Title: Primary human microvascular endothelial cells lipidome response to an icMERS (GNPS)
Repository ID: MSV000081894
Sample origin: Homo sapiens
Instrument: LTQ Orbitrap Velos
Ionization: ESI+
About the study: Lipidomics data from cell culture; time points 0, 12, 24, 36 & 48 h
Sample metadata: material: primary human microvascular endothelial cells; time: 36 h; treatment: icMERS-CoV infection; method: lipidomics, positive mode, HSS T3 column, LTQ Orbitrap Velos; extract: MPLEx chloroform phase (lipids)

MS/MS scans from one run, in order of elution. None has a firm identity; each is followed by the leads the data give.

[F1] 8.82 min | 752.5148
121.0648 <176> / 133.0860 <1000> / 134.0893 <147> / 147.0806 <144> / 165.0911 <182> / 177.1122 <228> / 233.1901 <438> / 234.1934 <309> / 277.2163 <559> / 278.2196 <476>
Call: Tentatively CCCCCCCCc1ccc(OCCOCCOCCOCCOCCOCCOCCOCCOCCOCCOCCOCCO)cc1 or a related isomer (C38H70O13, [M+NH4]+). Estimated probability 0.51.
Chance of each structure for C38H70O13 [M+NH4]+: CCCCCCCCc1ccc(OCCOCCOCCOCCOCCOCCOCCOCCOCCOCCOCCOCCO)cc1 (0.17); CC(C)(C)CC(C)(C)c1ccc(OCCOCCOCCOCCOCCOCCOCCOCCOCCOCCOCCOCCO)cc1 (0.17); not listed (0.66)
Peak formulas, by exact mass: 277.2163 C18H29O2+; 233.1901 C16H25O+; 177.1122 C8H17O4+; 165.0911 C10H13O2+; 147.0806 C10H11O+; 133.0860 C6H13O3+; 121.0648 C8H9O+

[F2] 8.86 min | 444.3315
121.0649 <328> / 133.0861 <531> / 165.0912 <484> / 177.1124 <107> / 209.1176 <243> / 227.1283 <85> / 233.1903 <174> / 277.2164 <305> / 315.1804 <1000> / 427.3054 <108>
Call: [M+NH4]+ of C24H42O6, probably CC(C)(C)CC(C)(C)c1ccc(OCCOCCOCCOCCOCCO)cc1. Likely class: Benzene and substituted derivatives. Estimated probability 0.71.
Chance of each structure for C24H42O6 [M+NH4]+: CC(C)(C)CC(C)(C)c1ccc(OCCOCCOCCOCCOCCO)cc1 (0.71); CCCCCC(C)(C)c1ccc(OCCOCCOCCOCCOCCO)cc1 (0.04); not listed (0.25)
Peak formulas, by exact mass: 427.3054 C24H43O6+ (NH3 lost); 315.1804 C16H27O6+ from *c1ccc(OCCOCCOCCOCCOCCO)cc1; 233.1903 C16H25O+ from *CCOc1ccc(C(C)(C)CC(C)(C)C)cc1; 227.1283 C12H19O4+; 209.1176 C12H17O3+; 165.0912 C10H13O2+; 121.0649 C8H9O+

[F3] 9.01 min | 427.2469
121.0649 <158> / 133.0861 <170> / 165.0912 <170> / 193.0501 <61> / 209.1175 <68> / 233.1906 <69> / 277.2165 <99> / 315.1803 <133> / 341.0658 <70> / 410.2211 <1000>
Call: Precursor loses NH3 to 410.2211. Fragments with one fitting formula: 133.0861 C6H13O3+, 121.0649 C8H9O+. Often a marker: 133.0861 (polyethylene glycol unit); isomers are possible.

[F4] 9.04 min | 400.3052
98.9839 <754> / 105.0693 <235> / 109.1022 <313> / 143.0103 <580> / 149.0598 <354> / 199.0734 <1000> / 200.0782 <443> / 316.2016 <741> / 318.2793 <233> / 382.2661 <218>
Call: The ion is C22H42NO5+.

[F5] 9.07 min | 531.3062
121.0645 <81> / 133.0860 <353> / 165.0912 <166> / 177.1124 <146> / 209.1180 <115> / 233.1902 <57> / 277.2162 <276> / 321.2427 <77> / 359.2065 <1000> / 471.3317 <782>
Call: Fragments with one fitting formula: 133.0860 C6H13O3+. Often a marker: 133.0860 (polyethylene glycol unit); isomers are possible. Candidate ion formulas, none certain: C27H48O8P+ (score 0.37, explains 90%).

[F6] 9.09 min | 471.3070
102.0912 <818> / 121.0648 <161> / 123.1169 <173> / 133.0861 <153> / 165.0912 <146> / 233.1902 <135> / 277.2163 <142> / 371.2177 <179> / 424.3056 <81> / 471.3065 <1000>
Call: Fragments with one fitting formula: 133.0861 C6H13O3+, 123.1169 C9H15+, 121.0648 C8H9O+, 102.0912 C5H12NO+. Often a marker: 133.0861 (polyethylene glycol unit); isomers are possible. Candidate ion formulas, none certain: C24H43N2O7+ (score 0.13, explains 94%).

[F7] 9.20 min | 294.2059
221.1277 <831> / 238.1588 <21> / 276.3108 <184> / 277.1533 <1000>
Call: Tentative composition C17H28NO3+. Much of the strong signal is not assigned to this ion.

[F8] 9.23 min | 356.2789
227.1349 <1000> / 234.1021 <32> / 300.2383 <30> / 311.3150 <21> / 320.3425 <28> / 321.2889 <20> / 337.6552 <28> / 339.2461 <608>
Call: The ion is C20H38NO4+. A better scan would help confirm this. Much of the strong signal is not assigned to this ion.
